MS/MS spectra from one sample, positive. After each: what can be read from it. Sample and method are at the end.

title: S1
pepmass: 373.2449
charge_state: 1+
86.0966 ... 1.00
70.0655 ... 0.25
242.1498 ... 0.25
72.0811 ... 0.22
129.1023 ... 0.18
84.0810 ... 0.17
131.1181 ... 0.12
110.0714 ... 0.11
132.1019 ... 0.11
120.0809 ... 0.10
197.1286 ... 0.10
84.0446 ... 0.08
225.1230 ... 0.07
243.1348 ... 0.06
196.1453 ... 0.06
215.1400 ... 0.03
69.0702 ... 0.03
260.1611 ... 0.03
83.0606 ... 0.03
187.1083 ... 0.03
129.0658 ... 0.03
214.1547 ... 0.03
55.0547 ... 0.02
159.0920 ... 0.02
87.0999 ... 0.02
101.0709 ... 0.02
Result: Tentatively Gln-Leu-Ile, CCC(C)C(NC(=O)C(CC(C)C)NC(=O)C(N)CCC(N)=O)C(=O)O or a related isomer (C17H32N4O5, [M+H]+). Estimated probability 0.51. Elutes at 2.6 min.
Peak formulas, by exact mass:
70.0655 = C4H8N+
72.0811 = C4H10N+
84.0446 = C4H6NO+
84.0810 = C5H10N+
86.0966 = C5H12N+
110.0714 = C5H8N3+
120.0809 = C8H10N+
129.1023 = C6H13N2O+
131.1181 = C6H15N2O+
132.1019 = C6H14NO2+
196.1453 = C10H18N3O+
197.1286 = C10H17N2O2+
225.1230 = C11H17N2O3+
242.1498 = C11H20N3O3+
243.1348 = C11H19N2O4+

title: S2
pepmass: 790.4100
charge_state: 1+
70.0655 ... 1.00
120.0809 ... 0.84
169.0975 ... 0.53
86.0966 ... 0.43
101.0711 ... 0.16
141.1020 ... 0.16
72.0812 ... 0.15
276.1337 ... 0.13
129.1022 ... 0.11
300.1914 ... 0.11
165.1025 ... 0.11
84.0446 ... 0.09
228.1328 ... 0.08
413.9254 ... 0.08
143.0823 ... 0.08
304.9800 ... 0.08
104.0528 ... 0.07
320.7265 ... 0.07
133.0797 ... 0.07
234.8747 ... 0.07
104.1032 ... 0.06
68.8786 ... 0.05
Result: Ion formula probably C36H56N9O11+. Estimated probability 0.68. Elutes at 2.7 min.
Peak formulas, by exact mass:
70.0655 = C4H8N+
72.0812 = C4H10N+
84.0446 = C4H6NO+
86.0966 = C5H12N+
101.0711 = C4H9N2O+
120.0809 = C8H10N+
129.1022 = C6H13N2O+
141.1020 = C7H13N2O+
143.0823 = C6H11N2O2+
165.1025 = C9H13N2O+
169.0975 = C8H13N2O2+
276.1337 = C14H18N3O3+
300.1914 = C14H26N3O4+
Ranked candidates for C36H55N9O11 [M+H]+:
CC(C)CC(NC(=O)C(C)NC(=O)C1CCCN1C(=O)C(CO)NC(=O)C(CCC(N)=O)NC(=O)C(CCC(N)=O)NC(=O)C(N)Cc1ccccc1)C(=O)O (in silico): 0.11
not listed: 0.89

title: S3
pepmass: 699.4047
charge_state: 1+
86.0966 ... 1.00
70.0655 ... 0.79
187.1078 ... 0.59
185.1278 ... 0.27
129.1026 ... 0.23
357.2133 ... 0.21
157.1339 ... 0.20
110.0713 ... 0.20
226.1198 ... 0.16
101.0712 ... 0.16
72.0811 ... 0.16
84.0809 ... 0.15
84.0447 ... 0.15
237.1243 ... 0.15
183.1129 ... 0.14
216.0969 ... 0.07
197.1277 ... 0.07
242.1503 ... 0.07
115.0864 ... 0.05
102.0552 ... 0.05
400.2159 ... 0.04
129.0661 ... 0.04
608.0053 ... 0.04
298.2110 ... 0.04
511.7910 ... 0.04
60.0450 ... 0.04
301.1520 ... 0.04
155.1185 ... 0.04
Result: Ion formula probably C31H55N8O10+. Estimated probability 0.63. Elutes at 2.7 min.
Peak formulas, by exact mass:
70.0655 = C4H8N+
72.0811 = C4H10N+
84.0447 = C4H6NO+
84.0809 = C5H10N+
86.0966 = C5H12N+
101.0712 = C4H9N2O+
102.0552 = C4H8NO2+
110.0713 = C5H8N3+
115.0864 = C5H11N2O+
129.0661 = C5H9N2O2+
129.1026 = C6H13N2O+
157.1339 = C8H17N2O+
183.1129 = C9H15N2O2+
185.1278 = C9H17N2O2+
187.1078 = C8H15N2O3+
197.1277 = C10H17N2O2+
237.1243 = C12H17N2O3+
242.1503 = C11H20N3O3+
400.2159 = C12H30N7O8+

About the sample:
Organism: Mus musculus
Acquired on: Q Exactive
Study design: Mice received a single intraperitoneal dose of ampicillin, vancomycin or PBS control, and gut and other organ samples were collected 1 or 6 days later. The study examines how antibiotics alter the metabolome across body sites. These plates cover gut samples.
Sample metadata: material: stomach; method: reverse phase C18, positive ESI, Q Exactive; extract: methanol-water (1:1)
Title: ABX 3D Mouse Plates 1-16
MassIVE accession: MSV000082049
